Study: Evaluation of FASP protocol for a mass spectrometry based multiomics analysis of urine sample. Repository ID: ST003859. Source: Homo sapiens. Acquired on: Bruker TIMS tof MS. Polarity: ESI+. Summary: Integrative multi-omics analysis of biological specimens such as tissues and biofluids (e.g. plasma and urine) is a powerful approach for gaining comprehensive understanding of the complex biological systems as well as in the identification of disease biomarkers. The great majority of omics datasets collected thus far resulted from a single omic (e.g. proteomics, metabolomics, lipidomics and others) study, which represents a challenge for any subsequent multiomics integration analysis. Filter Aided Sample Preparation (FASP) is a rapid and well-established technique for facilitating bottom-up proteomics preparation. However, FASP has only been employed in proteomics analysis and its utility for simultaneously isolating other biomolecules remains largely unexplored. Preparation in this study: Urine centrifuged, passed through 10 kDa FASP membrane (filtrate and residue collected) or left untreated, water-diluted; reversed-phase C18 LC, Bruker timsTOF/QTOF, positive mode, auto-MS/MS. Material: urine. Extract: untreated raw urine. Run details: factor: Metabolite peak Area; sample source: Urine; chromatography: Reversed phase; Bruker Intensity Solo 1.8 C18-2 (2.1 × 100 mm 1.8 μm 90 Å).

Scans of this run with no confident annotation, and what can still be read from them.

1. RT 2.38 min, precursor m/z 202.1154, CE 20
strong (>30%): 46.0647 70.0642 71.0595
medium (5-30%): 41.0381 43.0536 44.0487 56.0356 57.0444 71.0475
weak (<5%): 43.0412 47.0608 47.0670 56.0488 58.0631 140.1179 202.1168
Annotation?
Tentatively 2-Oxo-5-(3,3-dimethylguanidine-1-yl)pentanoic acid, CN(C)C(N)=NCCCC(=O)C(=O)O (C8H15N3O3, [M+H]+). (p = 0.66).
Possible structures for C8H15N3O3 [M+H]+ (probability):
2-Oxo-5-(3,3-dimethylguanidine-1-yl)pentanoic acid, CN(C)C(N)=NCCCC(=O)C(=O)O (0.66)
CN(C)NC=NCCCC(=O)C(=O)O (0.05)
not listed (0.29)
Annotated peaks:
41.0381 = C3H5+
43.0536 = C3H7+
44.0487 = C2H6N+
46.0647 = C2H8N+
56.0488 = C3H6N+
57.0444 = C2H5N2+
70.0642 = C4H8N+
71.0595 = C3H7N2+
140.1179 = C7H14N3+ (CH2O3 lost)
202.1168 = C8H16N3O3+ (precursor)

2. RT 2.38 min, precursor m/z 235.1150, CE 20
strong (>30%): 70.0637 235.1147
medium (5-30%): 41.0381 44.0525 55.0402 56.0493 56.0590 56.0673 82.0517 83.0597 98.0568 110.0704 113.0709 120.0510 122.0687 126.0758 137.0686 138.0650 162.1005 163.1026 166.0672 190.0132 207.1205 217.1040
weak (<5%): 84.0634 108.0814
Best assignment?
Mass differences fit H2O to 217.1040, CO to 207.1205. Small ions: 113.0709 C5H9N2O+, 70.0637 C4H8N+, 56.0493 C3H6N+, 41.0381 C3H5+. Possible markers: 70.0637 (proline immonium). No confident formula. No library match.

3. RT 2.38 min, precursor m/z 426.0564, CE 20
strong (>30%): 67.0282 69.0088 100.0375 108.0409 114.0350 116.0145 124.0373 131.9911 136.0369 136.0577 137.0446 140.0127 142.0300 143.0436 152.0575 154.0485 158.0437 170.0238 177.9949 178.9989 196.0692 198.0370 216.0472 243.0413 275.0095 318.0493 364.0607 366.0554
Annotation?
Small ions: 69.0088 C2HN2O+, 67.0282 C3H3N2+. Ranked ion formulas (unconfirmed): C16H16N3O9S+, score 0.21; C11H18N5O9P2+, score 0.16. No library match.

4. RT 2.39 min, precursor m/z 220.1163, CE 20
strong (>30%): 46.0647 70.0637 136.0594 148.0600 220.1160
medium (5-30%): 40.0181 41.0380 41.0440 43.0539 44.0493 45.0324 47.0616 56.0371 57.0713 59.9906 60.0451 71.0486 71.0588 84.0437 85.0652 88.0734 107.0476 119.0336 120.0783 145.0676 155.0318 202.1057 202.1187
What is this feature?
Mass differences fit H2O to 202.1057, C5H8O4 to 88.0734. Ranked ion formulas (unconfirmed): C9H18NO5+, score 0.73; C10H14N5O+, score 0.21. Top candidate: [M+H]+ of C9H17NO5. Under C9H18NO5+: fragment formulas: 202.1057 C9H16NO4+, 148.0600 C5H10NO4+, 136.0594 C4H10NO4+, 119.0336 C4H7O4+, 107.0476 C7H7O+, 88.0734 C4H10NO+, 85.0652 C5H9O+, 84.0437 C4H6NO+, 71.0486 C4H7O+, 70.0637 C4H8N+, 60.0451 C2H6NO+, 57.0713 C4H9+, 46.0647 C2H8N+, 45.0324 C2H5O+, 44.0493 C2H6N+, 43.0539 C3H7+, 41.0380 C3H5+, 40.0181 C2H2N+. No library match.

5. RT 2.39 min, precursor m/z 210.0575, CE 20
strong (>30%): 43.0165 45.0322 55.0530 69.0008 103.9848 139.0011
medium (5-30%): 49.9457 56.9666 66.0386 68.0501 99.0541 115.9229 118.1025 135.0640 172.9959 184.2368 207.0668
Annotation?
The ion is C6H12NO7+. Likely class: Carboxylic acids and derivatives. A better scan would help confirm this. (p = 0.93).
Annotated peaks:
43.0165 = C2H3O+
45.0322 = C2H5O+
55.0530 = C4H7+
135.0640 = C5H11O4+ (CHNO3 lost)

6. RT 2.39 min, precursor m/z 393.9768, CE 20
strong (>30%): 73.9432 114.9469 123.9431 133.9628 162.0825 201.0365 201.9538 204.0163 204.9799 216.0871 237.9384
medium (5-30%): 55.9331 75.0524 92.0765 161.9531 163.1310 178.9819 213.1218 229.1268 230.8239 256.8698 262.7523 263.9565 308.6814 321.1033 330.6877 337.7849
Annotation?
Reads as inorganic or metal-containing ion. (p = 0.65)

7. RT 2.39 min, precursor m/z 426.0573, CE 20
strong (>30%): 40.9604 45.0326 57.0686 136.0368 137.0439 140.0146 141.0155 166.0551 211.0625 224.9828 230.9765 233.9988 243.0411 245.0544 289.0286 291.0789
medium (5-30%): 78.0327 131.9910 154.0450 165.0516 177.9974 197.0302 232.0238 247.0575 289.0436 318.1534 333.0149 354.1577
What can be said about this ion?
Small ions: 57.0686 C4H9+, 45.0326 C2H5O+. Ranked ion formulas (unconfirmed): C16H16N3O9S+, score 0.11. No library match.

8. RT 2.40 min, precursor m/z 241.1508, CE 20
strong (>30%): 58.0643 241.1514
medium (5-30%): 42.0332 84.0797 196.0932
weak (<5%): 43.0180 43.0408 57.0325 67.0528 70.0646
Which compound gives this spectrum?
Tentative composition C12H21N2O3+. (p = 0.88).
Annotated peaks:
42.0332 = C2H4N+
43.0180 = C2H3O+
57.0325 = C3H5O+
58.0643 = C3H8N+
70.0646 = C4H8N+
84.0797 = C5H10N+
241.1514 = C12H21N2O3+ (precursor)

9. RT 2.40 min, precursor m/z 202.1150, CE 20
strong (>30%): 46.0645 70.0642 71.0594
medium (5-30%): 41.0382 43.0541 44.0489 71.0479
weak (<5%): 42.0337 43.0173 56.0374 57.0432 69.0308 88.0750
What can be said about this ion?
Tentatively 2-Oxo-5-(3,3-dimethylguanidine-1-yl)pentanoic acid, CN(C)C(N)=NCCCC(=O)C(=O)O (C8H15N3O3, [M+H]+). Likely class: Carboxylic acids and derivatives. (p = 0.67).
Possible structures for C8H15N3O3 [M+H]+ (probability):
2-Oxo-5-(3,3-dimethylguanidine-1-yl)pentanoic acid, CN(C)C(N)=NCCCC(=O)C(=O)O (0.67)
CN(C)NC=NCCCC(=O)C(=O)O (0.05)
not listed (0.28)
Annotated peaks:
41.0382 = C3H5+
43.0541 = C3H7+
44.0489 = C2H6N+
46.0645 = C2H8N+
57.0432 = C2H5N2+
70.0642 = C4H8N+
71.0479 = C4H7O+
71.0594 = C3H7N2+

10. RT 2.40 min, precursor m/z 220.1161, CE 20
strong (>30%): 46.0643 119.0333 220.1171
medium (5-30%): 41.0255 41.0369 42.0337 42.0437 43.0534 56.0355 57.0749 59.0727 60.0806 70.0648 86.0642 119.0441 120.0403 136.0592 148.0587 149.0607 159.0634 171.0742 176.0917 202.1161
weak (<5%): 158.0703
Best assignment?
Tentative composition C9H18NO5+. A better scan would help confirm this. (p = 0.85).
Annotated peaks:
41.0369 = C3H5+
42.0337 = C2H4N+
43.0534 = C3H7+
46.0643 = C2H8N+
60.0806 = C3H10N+
70.0648 = C4H8N+
119.0333 = C4H7O4+
136.0592 = C4H10NO4+ (C5H8O lost)
148.0587 = C5H10NO4+ (C4H8O lost)
159.0634 = C7H11O4+ (C2H7NO lost)
176.0917 = C7H14NO4+ (C2H4O lost)
220.1171 = C9H18NO5+ (precursor)

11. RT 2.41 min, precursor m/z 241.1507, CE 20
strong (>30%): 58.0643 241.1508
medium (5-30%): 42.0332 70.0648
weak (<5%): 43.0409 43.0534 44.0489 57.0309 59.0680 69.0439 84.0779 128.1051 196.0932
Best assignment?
Tentative composition C12H21N2O3+. (p = 0.88).
Annotated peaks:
42.0332 = C2H4N+
44.0489 = C2H6N+
58.0643 = C3H8N+
69.0439 = C3H5N2+
70.0648 = C4H8N+
128.1051 = C7H14NO+
241.1508 = C12H21N2O3+ (precursor)

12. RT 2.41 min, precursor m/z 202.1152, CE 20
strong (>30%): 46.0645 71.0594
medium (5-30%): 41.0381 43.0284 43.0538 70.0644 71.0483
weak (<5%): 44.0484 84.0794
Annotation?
Tentatively 2-Oxo-5-(3,3-dimethylguanidine-1-yl)pentanoic acid, CN(C)C(N)=NCCCC(=O)C(=O)O (C8H15N3O3, [M+H]+). Likely class: Carboxylic acids and derivatives. (p = 0.66).
Possible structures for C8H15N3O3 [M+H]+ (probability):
2-Oxo-5-(3,3-dimethylguanidine-1-yl)pentanoic acid, CN(C)C(N)=NCCCC(=O)C(=O)O (0.66)
CN(C)NC=NCCCC(=O)C(=O)O (0.05)
not listed (0.29)
Annotated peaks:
41.0381 = C3H5+
43.0538 = C3H7+
44.0484 = C2H6N+
46.0645 = C2H8N+
70.0644 = C4H8N+
71.0483 = C4H7O+
71.0594 = C3H7N2+
84.0794 = C5H10N+

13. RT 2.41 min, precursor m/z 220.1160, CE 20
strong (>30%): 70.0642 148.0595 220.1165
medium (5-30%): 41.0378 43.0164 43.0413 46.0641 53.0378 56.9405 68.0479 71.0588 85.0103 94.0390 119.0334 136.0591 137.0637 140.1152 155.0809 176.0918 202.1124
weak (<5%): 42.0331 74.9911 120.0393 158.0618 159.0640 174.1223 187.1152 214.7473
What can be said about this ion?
Tentative composition C9H18NO5+. A better scan would help confirm this. (p = 0.85).
Annotated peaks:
41.0378 = C3H5+
42.0331 = C2H4N+
43.0164 = C2H3O+
46.0641 = C2H8N+
53.0378 = C4H5+
68.0479 = C4H6N+
70.0642 = C4H8N+
119.0334 = C4H7O4+
136.0591 = C4H10NO4+ (C5H8O lost)
148.0595 = C5H10NO4+ (C4H8O lost)
159.0640 = C7H11O4+ (C2H7NO lost)
176.0918 = C7H14NO4+ (C2H4O lost)
220.1165 = C9H18NO5+ (precursor)

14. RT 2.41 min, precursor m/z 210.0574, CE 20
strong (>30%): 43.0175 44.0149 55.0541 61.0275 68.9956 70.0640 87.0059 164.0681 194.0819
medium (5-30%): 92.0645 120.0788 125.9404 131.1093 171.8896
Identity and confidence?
Tentative composition C6H12NO7+. A better scan would help confirm this. (p = 0.90).
Annotated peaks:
43.0175 = C2H3O+
55.0541 = C4H7+
61.0275 = C2H5O2+
68.9956 = C3HO2+
87.0059 = C3H3O3+

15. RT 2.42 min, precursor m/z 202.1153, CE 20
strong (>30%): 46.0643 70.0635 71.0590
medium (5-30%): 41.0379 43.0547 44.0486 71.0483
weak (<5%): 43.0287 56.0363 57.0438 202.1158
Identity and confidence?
Tentatively 2-Oxo-5-(3,3-dimethylguanidine-1-yl)pentanoic acid, CN(C)C(N)=NCCCC(=O)C(=O)O (C8H15N3O3, [M+H]+). (p = 0.67).
Possible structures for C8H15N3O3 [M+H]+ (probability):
2-Oxo-5-(3,3-dimethylguanidine-1-yl)pentanoic acid, CN(C)C(N)=NCCCC(=O)C(=O)O (0.67)
CN(C)NC=NCCCC(=O)C(=O)O (0.05)
not listed (0.28)
Annotated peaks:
41.0379 = C3H5+
43.0547 = C3H7+
44.0486 = C2H6N+
46.0643 = C2H8N+
57.0438 = C2H5N2+
70.0635 = C4H8N+
71.0483 = C4H7O+
71.0590 = C3H7N2+
202.1158 = C8H16N3O3+ (precursor)

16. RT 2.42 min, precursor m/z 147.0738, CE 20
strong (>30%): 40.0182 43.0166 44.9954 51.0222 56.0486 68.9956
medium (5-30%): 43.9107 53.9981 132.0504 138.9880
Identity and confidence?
Tentative composition C5H11N2O3+. A better scan would help confirm this. (p = 0.69).
Annotated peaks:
40.0182 = C2H2N+
43.0166 = C2H3O+
44.9954 = CHO2+
51.0222 = C4H3+ (CH8N2O3 lost)
53.9981 = C2NO+ (C3H11NO2 lost)
56.0486 = C3H6N+ (C2H5NO3 lost)
68.9956 = C3HO2+ (C2H10N2O lost)

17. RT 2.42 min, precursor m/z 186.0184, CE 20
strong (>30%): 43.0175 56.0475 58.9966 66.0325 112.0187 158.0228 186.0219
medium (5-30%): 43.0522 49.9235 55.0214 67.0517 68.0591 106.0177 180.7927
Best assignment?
Mass differences fit CO to 158.0228, C2H2O3 to 112.0187. Small ions: 56.0475 C3H6N+, 43.0522 C3H7+. Ranked ion formulas (unconfirmed): C5H9NNaO3S+, score 0.21. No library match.

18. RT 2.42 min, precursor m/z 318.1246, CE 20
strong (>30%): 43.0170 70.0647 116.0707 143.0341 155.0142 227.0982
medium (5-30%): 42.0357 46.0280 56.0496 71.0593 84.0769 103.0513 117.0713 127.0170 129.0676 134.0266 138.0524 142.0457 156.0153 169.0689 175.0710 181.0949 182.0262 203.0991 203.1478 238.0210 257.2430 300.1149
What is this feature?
Mass differences fit H2O to 300.1149. Ranked ion formulas (unconfirmed): C16H20N3O2S+, score 0.85. Top candidate: [M+H]+ of C16H19N3O2S. Under C16H20N3O2S+: peaks explained: 300.1149 C16H18N3OS+, 182.0262 C8H8NO2S+, 181.0949 C9H13N2O2+, 169.0689 C9H13OS+, 155.0142 C7H7O2S+, 138.0524 C7H8NO2+, 134.0266 C4H8NO2S+, 129.0676 C10H9+, 116.0707 C5H10NO2+, 103.0513 C3H7N2O2+, 71.0593 C3H7N2+, 70.0647 C4H8N+, 56.0496 C3H6N+, 46.0280 CH4NO+, 43.0170 C2H3O+. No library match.

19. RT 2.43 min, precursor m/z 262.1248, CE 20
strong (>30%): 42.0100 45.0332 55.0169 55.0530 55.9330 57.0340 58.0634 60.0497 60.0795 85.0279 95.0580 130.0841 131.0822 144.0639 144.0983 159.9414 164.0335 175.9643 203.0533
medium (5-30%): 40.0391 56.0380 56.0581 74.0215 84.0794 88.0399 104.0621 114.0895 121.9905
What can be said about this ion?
Tentative composition C11H20NO6+. A better scan would help confirm this. (p = 0.88).
Annotated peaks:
45.0332 = C2H5O+
55.0169 = C3H3O+
55.0530 = C4H7+
57.0340 = C3H5O+
58.0634 = C3H8N+
60.0795 = C3H10N+
74.0215 = C2H4NO2+
84.0794 = C5H10N+
85.0279 = C4H5O2+
88.0399 = C3H6NO2+
114.0895 = C6H12NO+
130.0841 = C6H12NO2+
144.0639 = C6H10NO3+
164.0335 = C8H6NO3+ (C3H14O3 lost)
203.0533 = C8H11O6+ (C3H9N lost)
